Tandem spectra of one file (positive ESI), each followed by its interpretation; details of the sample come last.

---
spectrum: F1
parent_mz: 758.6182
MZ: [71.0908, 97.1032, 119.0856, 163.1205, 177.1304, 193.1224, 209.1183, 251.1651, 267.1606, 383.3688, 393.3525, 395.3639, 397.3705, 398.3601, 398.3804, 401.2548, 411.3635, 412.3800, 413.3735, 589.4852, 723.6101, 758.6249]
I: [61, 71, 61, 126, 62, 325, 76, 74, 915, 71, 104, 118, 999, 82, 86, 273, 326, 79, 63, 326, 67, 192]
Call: Small ions: 119.0856 C9H11+. Retention time: 19.0 min.

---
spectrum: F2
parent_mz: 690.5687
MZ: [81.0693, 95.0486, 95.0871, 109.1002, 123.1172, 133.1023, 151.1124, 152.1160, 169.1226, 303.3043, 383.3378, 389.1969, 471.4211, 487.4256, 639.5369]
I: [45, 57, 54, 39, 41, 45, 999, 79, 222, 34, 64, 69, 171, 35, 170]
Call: Tentative composition C42H76NO6+. Estimated probability 0.88. Retention time: 19.0 min.
Annotated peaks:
81.0693 C6H9+
95.0486 C6H7O+
151.1124 C10H15O+
169.1226 C10H17O2+
471.4211 C32H55O2+

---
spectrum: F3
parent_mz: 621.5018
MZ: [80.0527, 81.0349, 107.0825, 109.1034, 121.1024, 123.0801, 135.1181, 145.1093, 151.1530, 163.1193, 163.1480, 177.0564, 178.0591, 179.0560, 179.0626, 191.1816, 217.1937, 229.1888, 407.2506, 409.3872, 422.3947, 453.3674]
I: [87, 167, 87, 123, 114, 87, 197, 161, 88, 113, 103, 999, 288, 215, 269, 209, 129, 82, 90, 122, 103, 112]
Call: Small ions: 81.0349 C5H5O+. Retention time: 19.0 min.

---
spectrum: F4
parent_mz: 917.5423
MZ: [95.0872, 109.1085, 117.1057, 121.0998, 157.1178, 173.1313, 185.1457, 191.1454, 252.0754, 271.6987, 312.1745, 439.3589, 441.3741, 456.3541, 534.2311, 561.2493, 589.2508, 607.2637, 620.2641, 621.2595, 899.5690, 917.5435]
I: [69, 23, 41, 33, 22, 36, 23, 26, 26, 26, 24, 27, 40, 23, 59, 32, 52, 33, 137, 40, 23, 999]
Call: Unknown. Retention time: 19.0 min.

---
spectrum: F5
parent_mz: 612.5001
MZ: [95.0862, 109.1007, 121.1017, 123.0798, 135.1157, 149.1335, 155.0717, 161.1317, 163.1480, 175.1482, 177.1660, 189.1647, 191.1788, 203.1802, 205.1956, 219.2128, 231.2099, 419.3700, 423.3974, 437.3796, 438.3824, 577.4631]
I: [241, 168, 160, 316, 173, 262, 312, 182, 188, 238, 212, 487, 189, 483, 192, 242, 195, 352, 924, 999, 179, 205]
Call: Tentative composition C39H66NO4+. Estimated probability 0.59. Retention time: 19.0 min.
Annotated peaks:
95.0862 C7H11+
109.1007 C8H13+
155.0717 C8H11O3+
189.1647 C14H21+
203.1802 C15H23+
205.1956 C15H25+
219.2128 C16H27+
419.3700 C31H47+ loss of C8H19NO4
423.3974 C31H51+ loss of C8H15NO4
437.3796 C31H49O+ loss of C8H17NO3
577.4631 C39H61O3+ loss of H2O + NH3

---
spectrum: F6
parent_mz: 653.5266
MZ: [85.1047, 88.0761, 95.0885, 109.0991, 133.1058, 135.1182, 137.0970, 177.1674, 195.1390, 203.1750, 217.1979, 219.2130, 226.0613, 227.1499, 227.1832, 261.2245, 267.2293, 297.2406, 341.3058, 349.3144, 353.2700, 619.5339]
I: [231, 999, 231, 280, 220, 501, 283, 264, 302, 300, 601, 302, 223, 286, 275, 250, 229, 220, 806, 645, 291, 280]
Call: Tentative composition C41H69N2O4+. Another ion of the same compound would help confirm this. Retention time: 19.1 min.

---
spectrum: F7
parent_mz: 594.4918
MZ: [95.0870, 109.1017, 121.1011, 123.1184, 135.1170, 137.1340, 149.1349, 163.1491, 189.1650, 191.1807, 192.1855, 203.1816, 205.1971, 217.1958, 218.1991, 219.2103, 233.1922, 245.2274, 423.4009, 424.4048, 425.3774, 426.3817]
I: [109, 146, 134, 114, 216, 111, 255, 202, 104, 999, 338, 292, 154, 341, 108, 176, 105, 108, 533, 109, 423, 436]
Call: Tentative composition C39H64NO3+. A better scan would help confirm this. Estimated probability 0.71. Retention time: 19.1 min.
Annotated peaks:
95.0870 C7H11+
109.1017 C8H13+
137.1340 C10H17+
189.1650 C14H21+
191.1807 C14H23+
203.1816 C15H23+
205.1971 C15H25+
217.1958 C16H25+
219.2103 C16H27+
233.1922 C16H25O+
245.2274 C18H29+
423.4009 C31H51+ loss of C8H13NO3
425.3774 C30H49O+ loss of C9H15NO2

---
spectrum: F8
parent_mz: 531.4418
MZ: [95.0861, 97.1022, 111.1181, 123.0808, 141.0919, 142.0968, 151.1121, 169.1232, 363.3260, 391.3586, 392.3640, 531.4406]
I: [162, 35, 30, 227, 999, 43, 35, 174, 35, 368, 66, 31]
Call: Tentative formulas, best first: C34H59O4+ (score 0.86, explains 84%). If right, neutral C34H58O4, [M+H]+. If C34H59O4+: fragment formulas: 391.3586 C26H47O2+, 169.1232 C10H17O2+, 141.0919 C8H13O2+, 123.0808 C8H11O+, 95.0861 C7H11+. Retention time: 19.2 min.

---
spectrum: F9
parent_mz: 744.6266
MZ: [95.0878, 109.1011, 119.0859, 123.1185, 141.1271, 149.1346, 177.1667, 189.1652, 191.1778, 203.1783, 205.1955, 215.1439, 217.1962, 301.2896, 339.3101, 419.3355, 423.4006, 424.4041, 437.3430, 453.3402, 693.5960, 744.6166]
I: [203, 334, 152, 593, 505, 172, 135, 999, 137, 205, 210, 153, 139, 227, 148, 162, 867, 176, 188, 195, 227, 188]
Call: Small ions: 119.0859 C9H11+, 109.1011 C8H13+. Retention time: 19.2 min.

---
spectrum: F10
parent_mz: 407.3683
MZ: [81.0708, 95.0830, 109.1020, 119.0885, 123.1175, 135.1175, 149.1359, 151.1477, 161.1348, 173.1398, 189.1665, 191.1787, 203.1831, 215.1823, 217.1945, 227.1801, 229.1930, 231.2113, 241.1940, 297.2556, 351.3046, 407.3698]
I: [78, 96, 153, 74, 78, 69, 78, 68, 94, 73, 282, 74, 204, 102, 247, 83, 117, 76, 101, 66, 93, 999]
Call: The ion is C30H47+. A better scan would help confirm this. Retention time: 19.3 min.

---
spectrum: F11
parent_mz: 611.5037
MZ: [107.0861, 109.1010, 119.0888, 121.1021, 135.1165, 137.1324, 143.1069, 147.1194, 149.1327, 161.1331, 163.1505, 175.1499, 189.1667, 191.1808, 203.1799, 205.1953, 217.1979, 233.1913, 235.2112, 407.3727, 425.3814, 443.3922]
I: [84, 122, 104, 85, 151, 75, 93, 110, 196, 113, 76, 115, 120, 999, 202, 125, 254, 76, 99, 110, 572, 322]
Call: Tentative composition C40H67O4+. Estimated probability 0.81. Retention time: 19.3 min.
Annotated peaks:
107.0861 C8H11+
109.1010 C8H13+
137.1324 C10H17+
143.1069 C8H15O2+
191.1808 C14H23+
203.1799 C15H23+
205.1953 C15H25+
233.1913 C16H25O+
425.3814 C30H49O+ loss of C10H18O3
443.3922 C30H51O2+ loss of C10H16O2

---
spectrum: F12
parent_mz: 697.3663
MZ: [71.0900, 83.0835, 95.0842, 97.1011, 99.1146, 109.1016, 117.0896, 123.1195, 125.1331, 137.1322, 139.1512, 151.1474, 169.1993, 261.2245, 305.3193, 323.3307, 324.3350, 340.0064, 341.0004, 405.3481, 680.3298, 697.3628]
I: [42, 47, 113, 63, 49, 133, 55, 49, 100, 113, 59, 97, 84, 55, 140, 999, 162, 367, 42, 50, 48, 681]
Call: Small ions: 125.1331 C9H17+, 109.1016 C8H13+, 97.1011 C7H13+. Retention time: 19.5 min.

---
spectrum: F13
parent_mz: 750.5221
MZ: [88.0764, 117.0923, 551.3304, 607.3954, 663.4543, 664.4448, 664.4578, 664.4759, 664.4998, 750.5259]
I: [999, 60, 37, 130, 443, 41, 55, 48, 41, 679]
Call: Small ions: 117.0923 C6H13O2+, 88.0764 C4H10NO+. Retention time: 19.5 min.

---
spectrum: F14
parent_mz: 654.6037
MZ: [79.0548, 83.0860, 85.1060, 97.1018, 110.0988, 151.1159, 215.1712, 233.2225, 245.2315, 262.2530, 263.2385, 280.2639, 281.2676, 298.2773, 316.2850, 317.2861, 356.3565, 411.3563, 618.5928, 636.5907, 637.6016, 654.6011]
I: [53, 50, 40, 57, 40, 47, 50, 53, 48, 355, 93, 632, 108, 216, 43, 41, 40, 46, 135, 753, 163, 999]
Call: C40H80NO5+; most likely C40H79NO5 as [M+H]+. No structure assigned. A better scan would help confirm this. Estimated probability 0.90. Retention time: 19.5 min.
Annotated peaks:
79.0548 C6H7+
83.0860 C6H11+
97.1018 C7H13+
262.2530 C18H32N+
263.2385 C18H31O+
280.2639 C18H34NO+
316.2850 C18H38NO3+
317.2861 C22H37O+
636.5907 C40H78NO4+ loss of H2O
654.6011 C40H80NO5+ precursor

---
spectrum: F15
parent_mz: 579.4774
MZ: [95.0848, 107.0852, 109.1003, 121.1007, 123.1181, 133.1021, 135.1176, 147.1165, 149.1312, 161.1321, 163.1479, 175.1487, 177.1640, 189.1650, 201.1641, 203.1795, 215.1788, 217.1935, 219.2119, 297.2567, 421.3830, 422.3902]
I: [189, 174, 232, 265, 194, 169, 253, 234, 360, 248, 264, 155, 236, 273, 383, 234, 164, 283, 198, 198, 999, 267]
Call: Small ions: 107.0852 C8H11+. Retention time: 19.6 min.

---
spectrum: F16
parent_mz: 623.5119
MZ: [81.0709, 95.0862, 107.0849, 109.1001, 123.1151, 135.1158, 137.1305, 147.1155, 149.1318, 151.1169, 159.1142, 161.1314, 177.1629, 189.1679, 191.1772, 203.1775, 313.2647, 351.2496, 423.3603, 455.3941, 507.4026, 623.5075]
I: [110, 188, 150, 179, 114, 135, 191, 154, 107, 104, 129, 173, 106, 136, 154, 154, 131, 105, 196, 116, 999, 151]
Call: Small ions: 95.0862 C7H11+, 81.0709 C6H9+. Retention time: 19.6 min.

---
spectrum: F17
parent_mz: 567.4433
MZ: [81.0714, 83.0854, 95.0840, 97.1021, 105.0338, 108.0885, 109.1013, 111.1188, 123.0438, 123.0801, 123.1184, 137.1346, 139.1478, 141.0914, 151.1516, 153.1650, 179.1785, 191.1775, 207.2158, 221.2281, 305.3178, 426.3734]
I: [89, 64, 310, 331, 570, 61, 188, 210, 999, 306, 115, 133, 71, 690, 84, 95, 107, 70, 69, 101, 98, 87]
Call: Small ions: 153.1650 C11H21+, 139.1478 C10H19+, 109.1013 C8H13+, 97.1021 C7H13+, 83.0854 C6H11+. Retention time: 19.6 min.

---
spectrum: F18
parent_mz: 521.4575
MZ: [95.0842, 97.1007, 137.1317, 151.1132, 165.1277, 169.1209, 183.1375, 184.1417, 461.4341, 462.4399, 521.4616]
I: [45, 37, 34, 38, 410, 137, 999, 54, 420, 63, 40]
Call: Tentative composition C33H61O4+. Estimated probability 0.54. Retention time: 19.6 min.
Annotated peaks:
165.1277 C11H17O+
183.1375 C11H19O2+
461.4341 C31H57O2+ loss of C2H4O2
521.4616 C33H61O4+ precursor

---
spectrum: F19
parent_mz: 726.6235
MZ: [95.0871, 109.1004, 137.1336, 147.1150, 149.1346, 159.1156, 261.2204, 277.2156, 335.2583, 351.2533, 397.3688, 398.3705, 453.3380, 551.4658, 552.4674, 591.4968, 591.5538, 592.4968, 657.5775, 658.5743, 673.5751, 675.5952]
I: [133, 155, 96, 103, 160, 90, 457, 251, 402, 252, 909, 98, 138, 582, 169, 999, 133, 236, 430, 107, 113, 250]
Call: Small ions: 137.1336 C10H17+. Retention time: 19.6 min.

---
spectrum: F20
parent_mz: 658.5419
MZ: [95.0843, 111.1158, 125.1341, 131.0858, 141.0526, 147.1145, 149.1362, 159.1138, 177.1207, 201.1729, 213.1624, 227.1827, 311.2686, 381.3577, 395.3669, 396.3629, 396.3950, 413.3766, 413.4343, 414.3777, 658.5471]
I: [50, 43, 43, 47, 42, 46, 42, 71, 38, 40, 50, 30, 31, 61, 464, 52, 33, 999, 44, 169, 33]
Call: Tentative composition C39H73NNaO5+. Another ion of the same compound would help confirm this. Estimated probability 0.76. Retention time: 19.6 min.
Annotated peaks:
131.0858 C10H11+
141.0526 C5H10NaO3+
396.3629 C26H47NNa+
413.4343 C27H57O2+
658.5471 C39H73NNaO5+ precursor

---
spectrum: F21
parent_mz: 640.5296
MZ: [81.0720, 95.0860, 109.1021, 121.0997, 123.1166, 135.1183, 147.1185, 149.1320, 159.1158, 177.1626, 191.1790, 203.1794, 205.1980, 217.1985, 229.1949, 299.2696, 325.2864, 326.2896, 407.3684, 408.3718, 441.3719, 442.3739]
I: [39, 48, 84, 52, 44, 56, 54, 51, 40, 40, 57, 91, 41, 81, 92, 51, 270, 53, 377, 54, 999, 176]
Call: Small ions: 109.1021 C8H13+. Retention time: 19.6 min.

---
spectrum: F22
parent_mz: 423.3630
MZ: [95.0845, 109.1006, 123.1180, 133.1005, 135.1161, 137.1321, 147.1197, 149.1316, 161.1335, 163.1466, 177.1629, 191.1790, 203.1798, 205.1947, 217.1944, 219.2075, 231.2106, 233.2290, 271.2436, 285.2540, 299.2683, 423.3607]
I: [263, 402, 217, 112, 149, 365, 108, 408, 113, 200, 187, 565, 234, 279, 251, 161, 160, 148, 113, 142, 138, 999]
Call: The ion is C30H47O+. A better scan would help confirm this. Retention time: 19.7 min.

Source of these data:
Source given for the study: eudicotyledons
Instrument: Maxis II q-TOF
Study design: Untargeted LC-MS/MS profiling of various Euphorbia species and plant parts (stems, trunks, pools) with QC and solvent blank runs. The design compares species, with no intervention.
Preparation in this study: Plant extracts analysed on a Maxis II q-TOF with MS2 acquisition; solvent blanks and pooled QC injections interspersed.
Data set: Various plant parts
Accession: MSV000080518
